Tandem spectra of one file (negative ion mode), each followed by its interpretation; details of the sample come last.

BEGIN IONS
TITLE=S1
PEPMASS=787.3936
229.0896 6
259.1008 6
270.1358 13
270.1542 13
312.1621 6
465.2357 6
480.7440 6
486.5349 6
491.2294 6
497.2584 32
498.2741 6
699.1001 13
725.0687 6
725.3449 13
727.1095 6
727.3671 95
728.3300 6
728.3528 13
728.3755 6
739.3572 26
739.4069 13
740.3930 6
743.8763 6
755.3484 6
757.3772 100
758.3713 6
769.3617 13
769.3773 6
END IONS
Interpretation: Losses from the precursor: CH2O to 757.3772, C2H4O2 to 727.3671. Eluted at 6.0 min.

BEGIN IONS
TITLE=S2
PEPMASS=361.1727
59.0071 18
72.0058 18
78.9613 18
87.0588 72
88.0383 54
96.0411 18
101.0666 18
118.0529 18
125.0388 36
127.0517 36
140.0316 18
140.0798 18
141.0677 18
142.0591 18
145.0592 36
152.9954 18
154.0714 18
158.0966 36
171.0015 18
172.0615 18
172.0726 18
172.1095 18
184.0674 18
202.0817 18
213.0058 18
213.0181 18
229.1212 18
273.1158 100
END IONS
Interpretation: Best ion formula, uncertain: C14H25N4O7-. Another ion of the same compound would help confirm this. Eluted at 5.9 min.

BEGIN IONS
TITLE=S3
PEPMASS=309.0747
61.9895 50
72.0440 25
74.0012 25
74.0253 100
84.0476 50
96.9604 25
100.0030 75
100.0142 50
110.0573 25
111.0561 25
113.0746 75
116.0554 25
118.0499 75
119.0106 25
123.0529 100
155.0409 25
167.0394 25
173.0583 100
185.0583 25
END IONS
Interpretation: Small ions: 118.0499 C4H8NO3-, 100.0030 C3H2NO3-, 74.0253 C2H4NO2-, 72.0440 C3H6NO-. Possible markers: 74.0253 (glycinate). Eluted at 5.9 min.

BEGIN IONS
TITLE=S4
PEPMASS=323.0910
59.0125 100 C2H3O2-
74.0254 33 C2H4NO2-
89.0154 33
96.9702 33
98.0691 67
112.0386 33
119.0398 67
125.0719 33 C6H9N2O-
127.0471 33
254.1509 33
END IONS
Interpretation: Tentatively gamma-Glutamylmethionine, CSCCC(NC(=O)CCC(N)C(=O)O)C(=O)O or a related isomer (C10H18N2O5S, [M+HCOO]-). Another ion of the same compound would help confirm this. Estimated probability 0.50. Eluted at 6.0 min.

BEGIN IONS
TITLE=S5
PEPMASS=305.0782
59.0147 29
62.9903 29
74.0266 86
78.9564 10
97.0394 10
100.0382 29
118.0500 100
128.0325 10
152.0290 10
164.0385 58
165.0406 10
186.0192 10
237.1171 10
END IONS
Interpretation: Small ions: 118.0500 C4H8NO3-, 59.0147 C2H3O2-. Eluted at 6.0 min.

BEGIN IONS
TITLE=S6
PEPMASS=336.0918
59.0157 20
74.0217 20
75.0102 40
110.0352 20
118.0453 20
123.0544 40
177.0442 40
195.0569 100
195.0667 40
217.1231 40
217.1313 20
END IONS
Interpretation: Ion formula C12H18NO10-; adduct and structure open. Another ion of the same compound would help confirm this. Much of the strong signal is not assigned to this ion. Eluted at 5.9 min.

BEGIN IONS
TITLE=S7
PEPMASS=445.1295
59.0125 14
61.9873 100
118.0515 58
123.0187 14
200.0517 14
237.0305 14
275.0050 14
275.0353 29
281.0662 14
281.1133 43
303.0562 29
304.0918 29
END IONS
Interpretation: Small ions: 59.0125 C2H3O2-. Eluted at 5.9 min.

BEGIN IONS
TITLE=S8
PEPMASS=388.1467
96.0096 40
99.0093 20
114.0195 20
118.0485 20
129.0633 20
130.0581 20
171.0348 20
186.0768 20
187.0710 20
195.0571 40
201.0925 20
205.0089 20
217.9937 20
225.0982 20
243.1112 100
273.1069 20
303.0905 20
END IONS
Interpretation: Small ions: 114.0195 C4H4NO3-, 99.0093 C4H3O3-, 96.0096 C4H2NO2-. Eluted at 6.0 min.

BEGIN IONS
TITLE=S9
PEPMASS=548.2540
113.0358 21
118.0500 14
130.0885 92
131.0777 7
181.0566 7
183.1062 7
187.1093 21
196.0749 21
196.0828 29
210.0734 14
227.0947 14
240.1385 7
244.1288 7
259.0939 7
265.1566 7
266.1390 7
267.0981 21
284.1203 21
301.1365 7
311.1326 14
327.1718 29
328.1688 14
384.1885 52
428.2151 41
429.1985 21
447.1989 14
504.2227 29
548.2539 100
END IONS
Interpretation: Small ions: 130.0885 C6H12NO2-, 118.0500 C4H8NO3-. Eluted at 5.9 min.

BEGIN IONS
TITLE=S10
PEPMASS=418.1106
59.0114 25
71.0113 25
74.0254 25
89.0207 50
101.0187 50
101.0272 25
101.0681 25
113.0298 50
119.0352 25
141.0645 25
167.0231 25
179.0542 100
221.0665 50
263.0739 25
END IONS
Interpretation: Ion formula C14H25ClNO11-; adduct and structure open. A better scan would help confirm this. Much of the strong signal is not assigned to this ion. Eluted at 6.0 min.

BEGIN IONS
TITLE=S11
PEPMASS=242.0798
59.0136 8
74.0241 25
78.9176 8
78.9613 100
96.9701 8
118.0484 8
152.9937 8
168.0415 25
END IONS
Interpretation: Best ion formula, uncertain: C14H12NO3-. May be an in-source fragment. Much of the strong signal is not assigned to this ion. Eluted at 6.0 min.

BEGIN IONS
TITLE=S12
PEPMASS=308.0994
74.0241 40 C2H4NO2-
87.0117 100
98.0594 20
118.0484 20
119.0582 20
145.1016 20
189.0537 20
201.9700 20
207.0397 20
207.0700 20
END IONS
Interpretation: Tentatively N-acetylneuraminate, CC(=O)NC1C(O)CC(O)(C(=O)O)OC1C(O)C(O)CO or a related isomer (C11H19NO9, [M-H]-). Estimated probability 0.69. Eluted at 6.0 min.
Structure candidates for C11H19NO9 [M-H]-, most likely first: N-acetylneuraminate, CC(=O)NC1C(O)CC(O)(C(=O)O)OC1C(O)C(O)CO 0.38; CC(=O)NC(C(O)C(O)CO)C1OC(O)(C(=O)O)CC1O 0.04; not listed 0.58

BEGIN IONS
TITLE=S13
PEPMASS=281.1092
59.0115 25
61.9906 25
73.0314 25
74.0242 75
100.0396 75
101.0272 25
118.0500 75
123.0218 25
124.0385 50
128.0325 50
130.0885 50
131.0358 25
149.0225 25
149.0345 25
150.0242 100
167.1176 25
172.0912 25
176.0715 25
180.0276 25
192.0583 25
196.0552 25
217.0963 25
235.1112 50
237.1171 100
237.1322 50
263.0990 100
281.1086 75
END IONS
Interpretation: Tentative formulas, best first: C12H17N4O2S- (score 0.20, explains 86%). Losses from the precursor: H2O to 263.0990. Small ions: 118.0500 C4H8NO3-, 74.0242 C2H4NO2-. Possible markers: 74.0242 (glycinate). Eluted at 6.0 min.

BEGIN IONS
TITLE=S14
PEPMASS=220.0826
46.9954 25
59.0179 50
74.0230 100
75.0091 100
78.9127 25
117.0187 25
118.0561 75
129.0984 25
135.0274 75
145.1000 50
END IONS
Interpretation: Best ion formula, uncertain: C8H14NO6-. Much of the strong signal is not assigned to this ion. Eluted at 5.9 min.

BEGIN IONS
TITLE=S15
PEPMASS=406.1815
41.9978 20 CNO-
59.0168 80
61.9883 20
74.0217 20
83.0086 20
89.0246 40 C3H5O3-
100.0380 100
101.0242 60 C4H5O3-
118.0544 60
119.0336 60
141.0977 40
144.0675 40 C6H10NO3-
144.0759 20
160.0638 20
162.0771 60 C6H12NO4-
171.0346 20
185.0505 20
185.0773 20 C4H13N2O6-
185.0964 60 C13H13O-
214.0407 20
243.0670 20 C14H11O4-
265.1425 20
406.1775 40
END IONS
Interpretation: Best ion formula, uncertain: C16H28N3O9-. A better scan would help confirm this. Estimated probability 0.87. Eluted at 5.9 min.

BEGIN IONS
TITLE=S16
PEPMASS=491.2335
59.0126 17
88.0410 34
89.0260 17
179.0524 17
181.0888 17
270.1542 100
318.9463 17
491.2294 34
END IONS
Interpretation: Small ions: 88.0410 C3H6NO2-, 59.0126 C2H3O2-. Eluted at 6.0 min.

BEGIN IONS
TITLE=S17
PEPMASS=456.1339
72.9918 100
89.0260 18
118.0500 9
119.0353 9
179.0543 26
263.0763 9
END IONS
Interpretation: Tentative formulas, best first: C16H26NO14- (score 0.39, explains 100%). Small ions: 118.0500 C4H8NO3-, 72.9918 C2HO3-. Eluted at 6.0 min.

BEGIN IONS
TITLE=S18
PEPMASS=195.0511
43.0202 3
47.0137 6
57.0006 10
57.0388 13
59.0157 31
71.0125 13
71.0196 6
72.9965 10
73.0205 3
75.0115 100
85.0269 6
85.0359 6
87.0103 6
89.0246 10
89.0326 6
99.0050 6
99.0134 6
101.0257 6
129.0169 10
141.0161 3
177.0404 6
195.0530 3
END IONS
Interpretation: Ion formula C6H11O7-; adduct and structure open. A better scan would help confirm this. Much of the strong signal is not assigned to this ion. Eluted at 5.9 min.

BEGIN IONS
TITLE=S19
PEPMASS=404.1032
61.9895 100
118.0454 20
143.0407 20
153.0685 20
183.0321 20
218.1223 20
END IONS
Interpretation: Unknown. Eluted at 5.9 min.

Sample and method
Organism or sample type: Homo sapiens
Instrument: ABI Sciex 6600 TripleTOF
Study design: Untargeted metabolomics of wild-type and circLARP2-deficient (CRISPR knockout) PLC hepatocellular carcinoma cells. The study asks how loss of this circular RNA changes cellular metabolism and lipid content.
Genotype: wild type
Strain: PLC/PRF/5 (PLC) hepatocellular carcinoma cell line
Material: Cultured cells
Run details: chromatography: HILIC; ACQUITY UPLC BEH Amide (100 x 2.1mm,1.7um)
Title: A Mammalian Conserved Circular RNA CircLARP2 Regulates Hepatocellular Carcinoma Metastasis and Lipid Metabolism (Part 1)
